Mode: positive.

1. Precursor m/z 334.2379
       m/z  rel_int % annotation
    95.049          1   C6H7O+
    95.086          1   C7H11+
   105.070          1    C8H9+
   107.086          1   C8H11+
   109.065          2   C7H9O+
   121.065          1   C8H9O+
   123.081          2  C8H11O+
   125.060          1  C7H9O2+
   127.075          1 C7H11O2+
   133.102          1  C10H13+
   135.080          1 C9H11O+ (C11H21NO2 lost)
   145.102          2 C11H13+ (C9H19NO3 lost)
   147.081          1 C10H11O+ (C10H21NO2 lost)
   151.076          1 C9H11O2+ (C11H21NO lost)
   193.086          1 C11H13O3+ (C9H19N lost)
   221.118          1 C13H17O3+ (C7H15N lost)
   235.134          2 C14H19O3+ (C6H13N lost)
   270.150          1
   274.145          1
   281.139          1
   288.162          2
   299.115          1
   302.176          1
   316.120          2
   316.155          5
   316.193          3
   316.228          3 C20H30NO2+ (H2O lost)
   334.238        100 precursor
-> The ion is C20H32NO3+. (p = 0.92). Retention time: 5.1 min.

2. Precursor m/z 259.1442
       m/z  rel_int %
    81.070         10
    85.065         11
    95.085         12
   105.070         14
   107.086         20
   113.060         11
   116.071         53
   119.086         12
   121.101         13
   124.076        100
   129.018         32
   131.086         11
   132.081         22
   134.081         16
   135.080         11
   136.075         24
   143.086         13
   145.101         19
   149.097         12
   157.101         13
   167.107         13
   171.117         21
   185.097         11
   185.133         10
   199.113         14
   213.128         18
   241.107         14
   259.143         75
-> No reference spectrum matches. No formula scored well. Small ions: 171.117 C13H15+, 167.107 C10H15O2+, 157.101 C12H13+, 149.097 C10H13O+, 145.101 C11H13+, 143.086 C11H11+, 135.080 C9H11O+, 132.081 C9H10N+, 131.086 C10H11+, 124.076 C7H10NO+, 121.101 C9H13+, 119.086 C9H11+, 113.060 C6H9O2+, 107.086 C8H11+, 105.070 C8H9+, 95.085 C7H11+, 85.065 C5H9O+, 81.070 C6H9+. Retention time: 5.2 min.

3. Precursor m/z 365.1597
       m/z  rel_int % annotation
    83.049         32   C5H7O+
   109.065         32   C7H9O+
   119.085         37   C9H11+
   123.080         70  C8H11O+
   152.071         41
   157.101         38  C12H13+
   159.117         36  C12H15+
   171.117         45 C13H15+ (C6H10O7 lost)
   173.097         36 C12H13O+ (C7H12O6 lost)
   199.112         45 C14H15O+ (C5H10O6 lost)
   213.128         41 C15H17O+ (C4H8O6 lost)
   227.107         32 C15H15O2+ (C4H10O5 lost)
   241.122         48 C16H17O2+ (C3H8O5 lost)
   255.138         51 C17H19O2+ (C2H6O5 lost)
   259.132         42 C16H19O3+ (C3H6O4 lost)
   273.149         50 C17H21O3+ (C2H4O4 lost)
   283.133         63 C18H19O3+ (CH6O4 lost)
   287.129         41 C17H19O4+ (C2H6O3 lost)
   301.114         32
   301.144         68 C18H21O4+ (CH2O2 + H2O lost)
   307.151         43
   319.156         46
   329.139         62 C19H21O5+ (2 H2O lost)
   329.175         37
   333.143         47
   347.146         75
   347.190         72
   365.158        100 precursor
-> Ion C19H25O7+, likely [M+H]+ of C19H24O7; structure open. (p = 0.85). Retention time: 5.2 min.

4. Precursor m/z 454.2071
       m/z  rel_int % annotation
    93.070         26    C7H9+
   109.065         24   C7H9O+
   119.086         23   C9H11+
   267.138         24
   295.132         30 C19H19O3+ (C3H13NO6 lost)
   299.128         24
   309.148         32 C20H21O3+ (C2H11NO6 lost)
   313.143         43 C19H21O4+ (C3H11NO5 lost)
   327.122         29 C19H19O5+ (C3H13NO4 lost)
   327.159         31 C20H23O4+ (C2H9NO5 lost)
   331.154         25 C19H23O5+ (C3H9NO4 lost)
   337.142         23 C21H21O4+ (CH11NO5 lost)
   341.139         34 C20H21O5+ (C2H11NO4 lost)
   355.154         58 C21H23O5+ (CH9NO4 lost)
   359.149         25 C20H23O6+ (C2H9NO3 lost)
   373.127         38
   373.167         60
   377.160         27 C20H25O7+ (C2H7NO2 lost)
   383.149         32 C22H23O6+ (H9NO3 lost)
   391.138         27 C20H23O8+ (C2H9NO lost)
   391.181         35
   401.158         72 C22H25O7+ (2 H2O + NH3 lost)
   401.198         24
   419.128         43
   419.177        100
   437.137         27
   437.190         57
   447.347         30
-> Ion C22H32NO9+, likely [M+NH4]+ of C22H28O9; structure open. Class: Prenol lipids. (p = 0.93). Retention time: 5.2 min.

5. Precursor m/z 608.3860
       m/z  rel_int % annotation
    76.953          7
    85.065          6   C5H9O+
    87.044        100  C4H7O2+
    89.060         61  C4H9O2+
    95.049          9   C6H7O+
   101.984          5
   105.070          7    C8H9+
   111.045          7  C6H7O2+
   111.080          5  C7H11O+
   113.060         41  C6H9O2+
   131.070         25 C6H11O3+
   133.086         54 C6H13O3+
   135.080          6  C9H11O+
   153.054          5  C8H9O3+
   157.087          6 C8H13O3+
   159.117          6  C12H15+
   175.098          6
   177.054          6 C10H9O3+
   187.112          6 C13H15O+
   283.142          6
   447.349         10
   448.349          6
   608.377         26
-> Likely HO-PEG13-OH, OCCOCCOCCOCCOCCOCCOCCOCCOCCOCCOCCOCCOCCO (C26H54O14, [M+NH4]+). (p = 0.77). Retention time: 5.3 min.
Candidates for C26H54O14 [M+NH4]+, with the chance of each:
  HO-PEG13-OH, OCCOCCOCCOCCOCCOCCOCCOCCOCCOCCOCCOCCOCCO 0.77
  not listed 0.23

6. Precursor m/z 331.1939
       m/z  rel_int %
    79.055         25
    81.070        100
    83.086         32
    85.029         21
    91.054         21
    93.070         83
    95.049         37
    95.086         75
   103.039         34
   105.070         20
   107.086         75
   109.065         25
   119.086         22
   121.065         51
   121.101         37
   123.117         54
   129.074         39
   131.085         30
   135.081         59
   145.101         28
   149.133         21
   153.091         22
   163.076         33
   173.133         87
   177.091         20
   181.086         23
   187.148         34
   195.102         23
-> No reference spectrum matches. Formula candidates: C17H31O4S+, score 0.51. If right, neutral C17H30O4S, [M+H]+. If C17H31O4S+: fragments: 195.102 C11H15O3+, 187.148 C14H19+, 181.086 C10H13O3+, 177.091 C11H13O2+, 173.133 C13H17+, 163.076 C10H11O2+, 153.091 C9H13O2+, 149.133 C11H17+, 145.101 C11H13+, 135.081 C9H11O+, 131.085 C10H11+, 129.074 C7H13S+, 123.117 C9H15+, 121.101 C9H13+, 121.065 C8H9O+, 119.086 C9H11+, 109.065 C7H9O+, 107.086 C8H11+, 105.070 C8H9+, 103.039 C4H7O3+, 95.086 C7H11+, 95.049 C6H7O+, 93.070 C7H9+, 91.054 C7H7+, 85.029 C4H5O2+, 83.086 C6H11+, 81.070 C6H9+, 79.055 C6H7+. Retention time: 5.4 min.

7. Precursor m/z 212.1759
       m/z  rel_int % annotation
    88.953          1
    93.070          2
    95.086          4
   107.086          1
   109.065          1
   109.102          2
   110.097          2
   135.081          1
   149.097          1
   152.107          2
   152.144         47 C10H18N+ (CH4N2O lost)
   170.154        100 C10H20NO+ (CH2N2 lost)
   171.150          1
   194.125          2
   194.155          4
   195.102          1
   212.177         72 precursor
-> Ion C11H22N3O+, likely [M+H]+ of C11H21N3O; structure open. (p = 0.81). Retention time: 5.5 min.

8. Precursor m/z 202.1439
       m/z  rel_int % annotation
    79.054          6 C6H7+ (C4H13NO3 lost)
    81.070          5 C6H9+ (C4H11NO3 lost)
    83.049          3
    83.086          9 C6H11+ (C4H9NO3 lost)
    93.070          8 C7H9+ (C3H11NO3 lost)
    95.086          1
    97.064          2
    97.101         32 C7H13+ (C3H7NO3 lost)
   100.076          3
   107.086         23 C8H11+ (C2H9NO3 lost)
   109.101          2
   111.080          2
   114.091         18 C6H12NO+ (C4H8O2 lost)
   121.101          4
   124.112          8 C8H14N+ (C2H6O3 lost)
   125.096         42 C8H13O+ (C2H7NO2 lost)
   128.107         12 C7H14NO+ (C3H6O2 lost)
   135.080         23 C9H11O+ (CH9NO2 lost)
   139.112          3
   142.123         16 C8H16NO+ (C2H4O2 lost)
   142.159          2
   152.107          6 C9H14NO+ (CH6O2 lost)
   153.091         15 C9H13O2+ (CH7NO lost)
   161.097          3
   167.107          1
   170.118         86 C9H16NO2+ (CH4O lost)
   171.102          3
   184.170        100
-> Ion C10H20NO3+, likely [M+H]+ of C10H19NO3; structure open. (p = 0.93). Retention time: 5.6 min.

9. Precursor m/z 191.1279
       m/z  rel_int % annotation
    79.054          1
    91.054          2
    93.070          1
    99.044          1
   101.060        100 C5H9O2+ (C4H10O2 lost)
   105.070          5 C8H9+ (CH10O4 lost)
   107.086          5 C8H11+ (CH8O4 lost)
   113.060          4
   117.070          4
   119.086          4
   121.065          2
   121.101          3
   131.085          7
   133.101          5
   135.080          4
   135.117          1
   145.065          3
   145.101         11
   147.117          2
   149.060          2
   149.096          3
   159.065          2
   163.076          4
   163.112          5
   167.977          1
   173.060         21
   173.096          3
   173.133          2
-> Ion C9H19O4+, likely [M+H]+ of C9H18O4; structure open. (p = 0.89). Retention time: 5.6 min.
Candidates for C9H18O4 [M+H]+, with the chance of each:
  1-(1-methoxypropan-2-yloxy)propan-2-yl acetate, COCC(C)OCC(C)OC(C)=O 0.11
  not listed 0.89

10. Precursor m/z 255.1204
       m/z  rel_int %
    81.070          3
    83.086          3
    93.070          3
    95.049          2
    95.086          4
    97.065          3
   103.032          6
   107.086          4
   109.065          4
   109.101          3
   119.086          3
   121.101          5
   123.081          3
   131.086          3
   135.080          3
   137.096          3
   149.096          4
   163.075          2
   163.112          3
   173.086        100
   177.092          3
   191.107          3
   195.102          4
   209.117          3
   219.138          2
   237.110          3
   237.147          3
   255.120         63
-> Tentative composition C11H20NaO5+. This ion alone may not settle the call. Some main peaks are unassigned, so the spectrum may be mixed. Retention time: 5.6 min.

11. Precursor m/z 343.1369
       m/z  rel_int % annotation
    95.085          5   C7H11+
   105.070          5    C8H9+
   107.085          6   C8H11+
   109.065          6   C7H9O+
   113.058          6 C4H10NaO2+
   115.039          6  C5H7O3+
   119.086          7   C9H11+
   121.064          5   C8H9O+
   123.080          6  C8H11O+
   133.101          6  C10H13+
   135.080          5  C9H11O+
   147.080          5 C10H11O+ (C4H13NaO7 lost)
   161.096          5 C11H13O+ (C3H11NaO7 lost)
   165.091          7 C10H13O2+ (C4H11NaO6 lost)
   173.095          6 C12H13O+ (C2H11NaO7 lost)
   187.111          5 C13H15O+ (CH9NaO7 lost)
   191.106          6 C12H15O2+ (C2H9NaO6 lost)
   201.127          6
   205.121          6
   215.106          5
   219.101          5 C13H15O3+ (CH9NaO5 lost)
   229.122          6
   233.117          5
   247.134          8
   269.062          5
   297.130         17
   308.155          7
   343.135        100 precursor
-> Ion C14H24NaO8+, likely [M+Na]+ of C14H24O8; structure open. This scan alone may not settle the call. (p = 0.91). Retention time: 5.9 min.

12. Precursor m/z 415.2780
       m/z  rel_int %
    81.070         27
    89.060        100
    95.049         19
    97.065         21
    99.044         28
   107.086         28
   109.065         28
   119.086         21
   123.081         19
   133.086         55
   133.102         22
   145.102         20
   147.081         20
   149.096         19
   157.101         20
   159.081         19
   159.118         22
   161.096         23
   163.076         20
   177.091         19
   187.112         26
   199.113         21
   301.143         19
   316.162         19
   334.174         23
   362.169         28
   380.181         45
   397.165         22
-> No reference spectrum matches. No formula scored well. Small ions: 159.118 C12H15+, 157.101 C12H13+, 149.096 C10H13O+, 145.102 C11H13+, 133.102 C10H13+, 133.086 C6H13O3+, 123.081 C8H11O+, 119.086 C9H11+, 109.065 C7H9O+, 107.086 C8H11+, 99.044 C5H7O2+, 97.065 C6H9O+, 95.049 C6H7O+, 89.060 C4H9O2+, 81.070 C6H9+. Commonly read as 133.086 (polyethylene glycol unit), 89.060 (polyethylene glycol unit), though other structures fit. Retention time: 6.0 min.

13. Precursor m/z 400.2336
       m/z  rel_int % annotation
    99.044         21  C5H7O2+
   171.117         18  C13H15+
   205.122         23 C13H17O2+ (C7H17NO5 lost)
   231.138         19
   241.124         20
   245.118         23
   259.133         31
   273.112         19
   273.148         25 C17H21O3+ (C3H13NO4 lost)
   277.143         20
   283.169         23 C19H23O2+ (CH11NO5 lost)
   287.127         35 C17H19O4+ (C3H15NO3 lost)
   301.143         32 C18H21O4+ (C2H13NO3 lost)
   301.179         34 C19H25O3+ (CH9NO4 lost)
   305.138         32 C17H21O5+ (C3H13NO2 lost)
   315.122         19
   319.154         52 C18H23O5+ (C2H11NO2 lost)
   319.190         59 C19H27O4+ (CH7NO3 lost)
   323.148         28 C17H23O6+ (C3H11NO lost)
   329.175         35 C20H25O4+ (H9NO3 lost)
   333.133         33
   337.164         35 C18H25O6+ (C2H9NO lost)
   347.148         54
   347.186         61 C20H27O5+ (2 H2O + NH3 lost)
   351.144         37
   365.159        100
   365.197         48 C20H29O6+ (H2O + NH3 lost)
   383.170         43
-> Ion C20H34NO7+, likely [M+NH4]+ of C20H30O7; structure open. (p = 0.90). Retention time: 6.0 min.

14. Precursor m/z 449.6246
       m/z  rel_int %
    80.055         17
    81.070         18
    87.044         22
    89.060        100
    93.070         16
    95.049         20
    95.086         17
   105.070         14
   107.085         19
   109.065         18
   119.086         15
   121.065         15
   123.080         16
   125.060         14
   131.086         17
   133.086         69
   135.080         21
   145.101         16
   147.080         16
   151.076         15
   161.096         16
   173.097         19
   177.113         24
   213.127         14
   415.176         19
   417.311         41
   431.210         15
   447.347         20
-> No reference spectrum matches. No formula scored well. Small ions: 145.101 C11H13+, 135.080 C9H11O+, 133.086 C6H13O3+, 131.086 C10H11+, 125.060 C7H9O2+, 123.080 C8H11O+, 121.065 C8H9O+, 119.086 C9H11+, 109.065 C7H9O+, 107.085 C8H11+, 105.070 C8H9+, 95.086 C7H11+, 95.049 C6H7O+, 93.070 C7H9+, 89.060 C4H9O2+, 87.044 C4H7O2+, 81.070 C6H9+. Commonly read as 133.086 (polyethylene glycol unit), 89.060 (polyethylene glycol unit), though other structures fit. Retention time: 6.1 min.

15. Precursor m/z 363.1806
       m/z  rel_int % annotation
   105.070         22    C8H9+
   107.086         21   C8H11+
   135.081         22  C9H11O+
   157.101         29  C12H13+
   171.117         28 C13H15+ (C7H12O6 lost)
   173.096         23 C12H13O+ (C8H14O5 lost)
   211.113         30 C15H15O+ (C5H12O5 lost)
   215.107         24 C14H15O2+ (C6H12O4 lost)
   225.128         27 C16H17O+ (C4H10O5 lost)
   229.122         26 C15H17O2+ (C5H10O4 lost)
   239.142         26 C17H19O+ (C3H8O5 lost)
   253.123         24 C17H17O2+ (C3H10O4 lost)
   257.117         23 C16H17O3+ (C4H10O3 lost)
   257.154         31 C17H21O2+ (C3H6O4 lost)
   267.138         25 C18H19O2+ (C2H8O4 lost)
   271.138         22
   271.167         28
   285.149         33 C18H21O3+ (C2H6O3 lost)
   299.165         49 C19H23O3+ (CH2O2 + H2O lost)
   303.129         26
   303.159         26 C18H23O4+ (C2H4O2 lost)
   317.139         30 C18H21O5+ (C2H6O lost)
   317.175         35 C19H25O4+ (CH2O2 lost)
   327.159         47 C20H23O4+ (2 H2O lost)
   331.128         57
   345.133         31
   345.171         74 C20H25O5+ (H2O lost)
   363.180        100 precursor
-> Ion C20H27O6+, likely [M+H]+ of C20H26O6; structure open. (p = 0.88). Retention time: 6.1 min.

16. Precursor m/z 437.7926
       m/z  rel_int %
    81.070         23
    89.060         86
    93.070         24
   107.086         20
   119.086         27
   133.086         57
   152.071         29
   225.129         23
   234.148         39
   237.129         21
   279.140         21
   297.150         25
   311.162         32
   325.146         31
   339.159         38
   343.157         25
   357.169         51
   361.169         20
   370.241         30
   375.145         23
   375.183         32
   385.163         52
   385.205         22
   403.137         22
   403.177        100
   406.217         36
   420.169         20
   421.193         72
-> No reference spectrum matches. No formula scored well. Small ions: 152.071 C8H10NO2+, 133.086 C6H13O3+, 119.086 C9H11+, 107.086 C8H11+, 93.070 C7H9+, 89.060 C4H9O2+, 81.070 C6H9+. Commonly read as 133.086 (polyethylene glycol unit), 89.060 (polyethylene glycol unit), though other structures fit. Retention time: 6.1 min.

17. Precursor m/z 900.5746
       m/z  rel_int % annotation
    81.070          4
    87.044         14  C4H7O2+
    89.060        100  C4H9O2+
    95.049          1
    99.044          1
    99.081         10  C6H11O+
   107.071          1
   113.096          5  C7H13O+
   117.091          1
   120.042          1
   126.122          1
   131.071          4 C6H11O3+
   133.086         68 C6H13O3+
   143.108          5 C8H15O2+
   175.097          2
   177.112         19 C8H17O4+
   187.133          2
   221.139          2
   223.237          1
   240.961          1
   283.174          1
   314.104          1
   329.121          1
   362.229          1
   447.347          2
   489.411          1
   547.688          1
   773.701          1
-> Tentative composition C40H86NO20+. (p = 0.51). Retention time: 6.1 min.

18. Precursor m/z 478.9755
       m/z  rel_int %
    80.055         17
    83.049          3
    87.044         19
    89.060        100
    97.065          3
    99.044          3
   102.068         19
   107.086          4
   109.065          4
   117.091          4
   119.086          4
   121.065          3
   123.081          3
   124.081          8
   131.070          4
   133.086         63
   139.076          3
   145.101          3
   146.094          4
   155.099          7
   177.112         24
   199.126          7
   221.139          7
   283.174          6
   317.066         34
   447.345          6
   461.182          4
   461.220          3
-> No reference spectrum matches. No formula scored well. Small ions: 133.086 C6H13O3+, 89.060 C4H9O2+, 87.044 C4H7O2+. Commonly read as 133.086 (polyethylene glycol unit), 89.060 (polyethylene glycol unit), though other structures fit. Retention time: 6.2 min.

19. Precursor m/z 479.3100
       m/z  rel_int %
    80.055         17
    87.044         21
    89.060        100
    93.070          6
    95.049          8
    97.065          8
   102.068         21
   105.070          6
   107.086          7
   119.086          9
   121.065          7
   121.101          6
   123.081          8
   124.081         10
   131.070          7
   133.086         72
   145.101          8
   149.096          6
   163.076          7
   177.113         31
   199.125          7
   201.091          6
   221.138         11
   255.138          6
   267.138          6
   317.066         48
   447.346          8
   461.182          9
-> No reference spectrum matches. No formula scored well. Small ions: 149.096 C10H13O+, 145.101 C11H13+, 133.086 C6H13O3+, 123.081 C8H11O+, 121.101 C9H13+, 121.065 C8H9O+, 119.086 C9H11+, 107.086 C8H11+, 105.070 C8H9+, 97.065 C6H9O+, 95.049 C6H7O+, 93.070 C7H9+, 89.060 C4H9O2+, 87.044 C4H7O2+. Commonly read as 133.086 (polyethylene glycol unit), 89.060 (polyethylene glycol unit), though other structures fit. Retention time: 6.2 min.

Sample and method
Organism listed for the study: Coral reef
Preparation in this study: Solid-phase extraction of dissolved organic matter from seawater incubations; LC-MS/MS on Q Exactive; feature-based molecular networking with MZmine2.
Run details: setting: coral reef, Mo'orea (mesocosm incubation); material: seawater exudate (dissolved organic matter)
Data set: IIN - Coral Reef Metabolites Moorea
